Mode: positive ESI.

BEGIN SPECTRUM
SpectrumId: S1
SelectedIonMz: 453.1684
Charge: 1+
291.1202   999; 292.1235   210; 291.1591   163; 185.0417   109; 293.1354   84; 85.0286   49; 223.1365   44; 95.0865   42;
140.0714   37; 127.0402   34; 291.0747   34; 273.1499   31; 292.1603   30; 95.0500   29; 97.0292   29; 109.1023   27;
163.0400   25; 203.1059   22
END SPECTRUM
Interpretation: Ranked ion formulas (unconfirmed): C21H29N2O7S+, score 0.30. RT 2.6 min.

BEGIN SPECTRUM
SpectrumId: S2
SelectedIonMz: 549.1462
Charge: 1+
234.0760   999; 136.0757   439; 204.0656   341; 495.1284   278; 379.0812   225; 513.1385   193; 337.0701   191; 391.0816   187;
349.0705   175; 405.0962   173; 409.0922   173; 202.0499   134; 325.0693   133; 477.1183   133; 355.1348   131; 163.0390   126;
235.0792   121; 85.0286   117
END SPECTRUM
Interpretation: Small ions: 85.0286 C4H5O2+. RT 2.6 min.

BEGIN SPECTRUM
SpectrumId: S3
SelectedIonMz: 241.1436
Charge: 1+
103.0753   999 C5H11O2+; 241.1435   259 C13H21O4+ (precursor); 147.1015   178 C7H15O3+; 197.0120   134; 129.0909   126 C7H13O2+; 157.0860   124 C8H13O3+; 95.0856   117 C7H11+; 104.0799   107;
93.0700   101 C7H9+; 195.1381   101 C12H19O2+; 223.1351   97; 223.1571   93; 129.0544   91 C6H9O3+; 111.0817   86; 81.0707   85 C6H9+; 177.1299   81;
135.1187   77; 143.0723   75
END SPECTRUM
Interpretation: Tentative composition C13H21O4+. RT 2.6 min.

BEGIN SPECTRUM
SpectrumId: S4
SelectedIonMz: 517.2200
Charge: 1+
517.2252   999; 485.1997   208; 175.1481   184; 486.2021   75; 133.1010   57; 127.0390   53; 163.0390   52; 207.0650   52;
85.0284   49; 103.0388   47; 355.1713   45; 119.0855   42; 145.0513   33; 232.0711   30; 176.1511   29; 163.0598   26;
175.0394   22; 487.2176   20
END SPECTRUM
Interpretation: Small ions: 119.0855 C9H11+, 103.0388 C4H7O3+, 85.0284 C4H5O2+. RT 2.8 min.

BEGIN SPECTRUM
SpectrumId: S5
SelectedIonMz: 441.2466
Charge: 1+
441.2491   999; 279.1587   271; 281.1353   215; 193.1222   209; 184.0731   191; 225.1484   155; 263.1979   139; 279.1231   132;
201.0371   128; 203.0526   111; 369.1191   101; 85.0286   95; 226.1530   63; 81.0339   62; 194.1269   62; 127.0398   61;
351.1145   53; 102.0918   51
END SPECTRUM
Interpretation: Small ions: 127.0398 C6H7O3+, 102.0918 C5H12NO+, 85.0286 C4H5O2+, 81.0339 C5H5O+. RT 2.8 min.

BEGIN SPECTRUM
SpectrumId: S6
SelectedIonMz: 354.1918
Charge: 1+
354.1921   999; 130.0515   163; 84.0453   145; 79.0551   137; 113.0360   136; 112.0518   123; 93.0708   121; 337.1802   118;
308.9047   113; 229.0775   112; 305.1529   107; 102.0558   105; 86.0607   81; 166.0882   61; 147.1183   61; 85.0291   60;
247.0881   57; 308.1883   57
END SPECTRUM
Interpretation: Small ions: 102.0558 C4H8NO2+, 93.0708 C7H9+, 86.0607 C4H8NO+, 85.0291 C4H5O2+, 84.0453 C4H6NO+, 79.0551 C6H7+. RT 2.9 min.

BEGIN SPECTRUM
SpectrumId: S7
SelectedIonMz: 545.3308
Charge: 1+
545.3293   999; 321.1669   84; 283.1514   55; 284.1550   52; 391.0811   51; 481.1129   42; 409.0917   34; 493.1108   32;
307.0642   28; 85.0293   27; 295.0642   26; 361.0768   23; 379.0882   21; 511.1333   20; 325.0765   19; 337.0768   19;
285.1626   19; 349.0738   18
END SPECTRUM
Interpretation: Small ions: 85.0293 C4H5O2+. RT 3.1 min.

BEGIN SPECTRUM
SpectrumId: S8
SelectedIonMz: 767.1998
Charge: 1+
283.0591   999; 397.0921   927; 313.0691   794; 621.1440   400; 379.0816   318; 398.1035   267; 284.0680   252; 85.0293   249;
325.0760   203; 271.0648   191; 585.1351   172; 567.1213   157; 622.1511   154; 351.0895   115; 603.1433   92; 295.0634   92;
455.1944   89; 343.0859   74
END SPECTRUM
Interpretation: Losses from the precursor: C6H10O4 to 621.1440. Small ions: 85.0293 C4H5O2+. RT 3.1 min.

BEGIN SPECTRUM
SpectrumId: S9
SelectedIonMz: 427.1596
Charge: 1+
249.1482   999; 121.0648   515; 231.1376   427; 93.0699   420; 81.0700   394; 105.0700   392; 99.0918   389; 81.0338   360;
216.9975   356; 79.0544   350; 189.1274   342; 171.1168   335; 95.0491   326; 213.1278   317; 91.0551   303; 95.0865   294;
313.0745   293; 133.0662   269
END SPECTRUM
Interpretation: Small ions: 171.1168 C13H15+, 105.0700 C8H9+, 99.0918 C5H11N2+, 95.0865 C7H11+, 93.0699 C7H9+, 91.0551 C7H7+, 81.0700 C6H9+, 81.0338 C5H5O+, 79.0544 C6H7+. RT 3.2 min.

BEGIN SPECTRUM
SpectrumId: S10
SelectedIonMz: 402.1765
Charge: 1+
246.1698   999 C12H24NO4+; 228.1595   577 C12H22NO3+; 210.1488   288 C12H20NO2+; 119.0339   170 C4H7O4+; 247.1731   155; 358.1986   142; 384.2750   85; 229.1629   81;
291.1942   58; 211.1520   55; 333.1320   53; 127.0392   46 C6H7O3+; 101.0233   39; 359.2024   35; 85.0285   35; 81.0699   32;
228.1382   31; 385.2753   29
END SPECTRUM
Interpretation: Tentative composition C18H28NO9+. RT 3.2 min.

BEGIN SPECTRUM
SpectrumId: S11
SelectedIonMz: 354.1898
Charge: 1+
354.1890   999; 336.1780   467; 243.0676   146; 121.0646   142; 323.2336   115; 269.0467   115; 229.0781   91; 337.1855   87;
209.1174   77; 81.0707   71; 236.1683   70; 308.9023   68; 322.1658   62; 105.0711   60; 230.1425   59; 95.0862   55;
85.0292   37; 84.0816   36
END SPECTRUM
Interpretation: Losses from the precursor: H2O to 336.1780. Small ions: 95.0862 C7H11+, 85.0292 C4H5O2+, 84.0816 C5H10N+, 81.0707 C6H9+. RT 3.3 min.

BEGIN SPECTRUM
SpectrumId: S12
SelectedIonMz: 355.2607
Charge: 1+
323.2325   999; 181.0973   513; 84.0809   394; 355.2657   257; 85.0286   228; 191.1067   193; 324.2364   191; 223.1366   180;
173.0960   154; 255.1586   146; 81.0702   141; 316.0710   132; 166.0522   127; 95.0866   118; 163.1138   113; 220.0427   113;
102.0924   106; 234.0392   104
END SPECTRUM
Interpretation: Small ions: 85.0286 C4H5O2+, 84.0809 C5H10N+, 81.0702 C6H9+. RT 3.4 min.

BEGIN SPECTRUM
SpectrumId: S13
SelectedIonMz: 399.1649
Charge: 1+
249.1482   999 C15H21O3+; 121.0647   408 C8H9O+; 289.1063   292 C16H17O5+; 231.1412   281; 325.1270   261 C16H21O7+; 105.0700   256 C8H9+; 307.1585   242; 250.1517   234;
213.1277   214 C15H17O+; 119.0857   213 C9H11+; 81.0700   209 C6H9+; 93.0699   196 C7H9+; 185.1328   192 C14H17+; 109.1023   182; 95.0500   181 C6H7O+; 367.1383   180 C18H23O8+;
129.0563   177; 203.1459   175
END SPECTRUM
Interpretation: Tentative composition C19H27O9+. RT 3.4 min.

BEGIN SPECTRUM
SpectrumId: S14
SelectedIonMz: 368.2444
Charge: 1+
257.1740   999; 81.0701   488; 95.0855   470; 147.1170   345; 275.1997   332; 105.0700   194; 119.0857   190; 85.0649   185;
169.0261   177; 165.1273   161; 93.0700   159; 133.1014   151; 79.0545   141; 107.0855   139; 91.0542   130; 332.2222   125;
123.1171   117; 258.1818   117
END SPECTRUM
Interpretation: Losses from the precursor: 2 H2O to 332.2222. Small ions: 147.1170 C11H15+, 123.1171 C9H15+, 119.0857 C9H11+, 107.0855 C8H11+, 105.0700 C8H9+, 95.0855 C7H11+, 93.0700 C7H9+, 91.0542 C7H7+, 85.0649 C5H9O+, 81.0701 C6H9+, 79.0545 C6H7+. Ranked ion formulas (unconfirmed): C20H34NO5+, score 0.43. RT 3.5 min.

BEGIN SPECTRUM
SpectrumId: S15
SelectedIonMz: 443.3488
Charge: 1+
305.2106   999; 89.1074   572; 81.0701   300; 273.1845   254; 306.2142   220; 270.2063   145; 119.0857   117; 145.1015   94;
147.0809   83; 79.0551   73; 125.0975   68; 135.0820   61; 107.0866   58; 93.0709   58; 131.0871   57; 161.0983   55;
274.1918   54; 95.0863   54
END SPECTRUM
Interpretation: Small ions: 145.1015 C11H13+, 119.0857 C9H11+, 95.0863 C7H11+, 89.1074 C4H13N2+, 81.0701 C6H9+, 79.0551 C6H7+. RT 3.5 min.

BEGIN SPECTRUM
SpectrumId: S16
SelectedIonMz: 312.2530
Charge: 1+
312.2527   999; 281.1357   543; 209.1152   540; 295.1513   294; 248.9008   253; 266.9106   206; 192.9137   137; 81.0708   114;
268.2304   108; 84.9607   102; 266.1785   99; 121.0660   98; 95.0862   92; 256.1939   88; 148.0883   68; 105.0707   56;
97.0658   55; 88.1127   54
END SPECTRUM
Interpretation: Ion formula C18H34NO3+; adduct and structure open. This ion alone may not settle the call. Much of the strong signal is not assigned to this ion. RT 3.5 min.

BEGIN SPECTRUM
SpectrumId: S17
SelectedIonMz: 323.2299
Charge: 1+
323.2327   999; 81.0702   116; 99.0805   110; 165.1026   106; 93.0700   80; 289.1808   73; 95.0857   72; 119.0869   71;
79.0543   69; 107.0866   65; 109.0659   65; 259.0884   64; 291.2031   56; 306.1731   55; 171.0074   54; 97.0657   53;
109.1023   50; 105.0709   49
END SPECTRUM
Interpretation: Losses from the precursor: CH4O to 291.2031. Small ions: 97.0657 C6H9O+, 95.0857 C7H11+, 93.0700 C7H9+, 81.0702 C6H9+, 79.0543 C6H7+. RT 3.5 min.

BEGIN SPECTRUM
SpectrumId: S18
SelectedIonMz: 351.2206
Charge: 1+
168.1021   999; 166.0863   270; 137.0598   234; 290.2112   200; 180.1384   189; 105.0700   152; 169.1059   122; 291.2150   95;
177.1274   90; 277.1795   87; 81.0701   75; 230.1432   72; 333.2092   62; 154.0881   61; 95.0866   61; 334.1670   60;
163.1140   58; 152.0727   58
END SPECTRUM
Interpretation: Small ions: 105.0700 C8H9+, 81.0701 C6H9+. RT 3.5 min.

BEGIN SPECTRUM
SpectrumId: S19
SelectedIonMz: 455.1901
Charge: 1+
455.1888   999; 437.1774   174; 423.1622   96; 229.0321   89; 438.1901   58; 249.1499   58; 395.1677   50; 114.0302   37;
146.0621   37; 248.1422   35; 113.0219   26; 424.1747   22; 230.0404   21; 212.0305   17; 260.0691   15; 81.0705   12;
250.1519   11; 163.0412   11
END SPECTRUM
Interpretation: Losses from the precursor: CH4O to 423.1622, C2H4O2 to 395.1677. Small ions: 81.0705 C6H9+. Ranked ion formulas (unconfirmed): C24H25F2N4O3+, score 0.25; C21H28N4NaO6+, score 0.18. RT 3.6 min.

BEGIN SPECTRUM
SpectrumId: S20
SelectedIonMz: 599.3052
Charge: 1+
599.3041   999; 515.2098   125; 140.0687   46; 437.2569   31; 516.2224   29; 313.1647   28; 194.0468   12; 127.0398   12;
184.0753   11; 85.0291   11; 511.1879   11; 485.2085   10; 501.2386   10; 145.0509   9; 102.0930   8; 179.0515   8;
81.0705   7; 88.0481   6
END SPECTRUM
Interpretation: Small ions: 127.0398 C6H7O3+, 85.0291 C4H5O2+, 81.0705 C6H9+. RT 3.6 min.

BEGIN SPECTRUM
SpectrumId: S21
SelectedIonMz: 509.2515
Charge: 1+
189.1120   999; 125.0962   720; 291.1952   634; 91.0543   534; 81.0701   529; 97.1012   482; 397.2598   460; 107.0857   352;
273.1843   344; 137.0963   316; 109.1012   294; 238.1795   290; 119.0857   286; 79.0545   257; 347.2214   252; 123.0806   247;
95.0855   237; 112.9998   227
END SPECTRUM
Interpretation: Small ions: 137.0963 C9H13O+, 123.0806 C8H11O+, 119.0857 C9H11+, 109.1012 C8H13+, 107.0857 C8H11+, 97.1012 C7H13+, 95.0855 C7H11+, 91.0543 C7H7+, 81.0701 C6H9+, 79.0545 C6H7+. Ranked ion formulas (unconfirmed): C28H38NaO7+, score 0.13. RT 3.6 min.

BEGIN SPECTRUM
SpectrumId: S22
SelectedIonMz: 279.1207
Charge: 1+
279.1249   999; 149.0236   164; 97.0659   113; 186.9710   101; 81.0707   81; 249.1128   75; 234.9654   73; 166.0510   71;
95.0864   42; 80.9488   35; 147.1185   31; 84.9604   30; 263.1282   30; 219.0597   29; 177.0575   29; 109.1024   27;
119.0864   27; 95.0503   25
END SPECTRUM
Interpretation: Small ions: 119.0864 C9H11+, 95.0864 C7H11+, 81.0707 C6H9+. RT 3.6 min.

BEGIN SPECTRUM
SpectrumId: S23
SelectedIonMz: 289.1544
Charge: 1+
257.1283   999 C15H17N2O2+; 242.1051   357 C14H14N2O2+•; 229.1334   296 C14H17N2O+; 228.0892   276 C13H12N2O2+•; 229.0977   257 C13H13N2O2+; 258.1317   210; 90.9767   185; 212.1072   110 C14H14NO+;
81.0701   102 C6H9+; 161.0961   89 C11H13O+; 119.0869   77; 145.1014   68 C11H13+; 105.0700   65 C8H9+; 243.1087   64; 135.0806   62 C9H11O+; 95.0865   59 C7H11+;
230.1408   56; 273.1886   54
END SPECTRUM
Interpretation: C16H21N2O3+; most likely C16H20N2O3 as [M+H]+. No structure assigned. RT 3.7 min.

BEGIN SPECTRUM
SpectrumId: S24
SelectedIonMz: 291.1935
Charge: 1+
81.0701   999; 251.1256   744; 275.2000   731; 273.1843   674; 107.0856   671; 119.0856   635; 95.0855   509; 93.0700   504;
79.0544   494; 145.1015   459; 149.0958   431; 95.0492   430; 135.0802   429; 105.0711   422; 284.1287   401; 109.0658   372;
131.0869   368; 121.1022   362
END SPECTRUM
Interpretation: Losses from the precursor: H2O to 273.1843. Small ions: 107.0856 C8H11+, 95.0855 C7H11+, 93.0700 C7H9+, 81.0701 C6H9+, 79.0544 C6H7+. RT 3.7 min.

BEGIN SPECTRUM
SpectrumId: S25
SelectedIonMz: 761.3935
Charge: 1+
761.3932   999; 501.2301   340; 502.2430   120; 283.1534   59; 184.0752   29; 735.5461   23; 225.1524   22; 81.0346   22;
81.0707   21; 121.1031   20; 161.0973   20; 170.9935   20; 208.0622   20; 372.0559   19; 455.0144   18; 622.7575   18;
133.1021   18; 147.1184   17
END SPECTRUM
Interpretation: Small ions: 81.0707 C6H9+. RT 3.7 min.

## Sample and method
Organism or sample type: Zea mays with Bacillus subtilis
MS platform: Q-Exactive
Preparation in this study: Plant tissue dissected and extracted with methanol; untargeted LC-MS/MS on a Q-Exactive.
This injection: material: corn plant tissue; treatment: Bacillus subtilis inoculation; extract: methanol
Project: Corn-Bacillus Interaction V
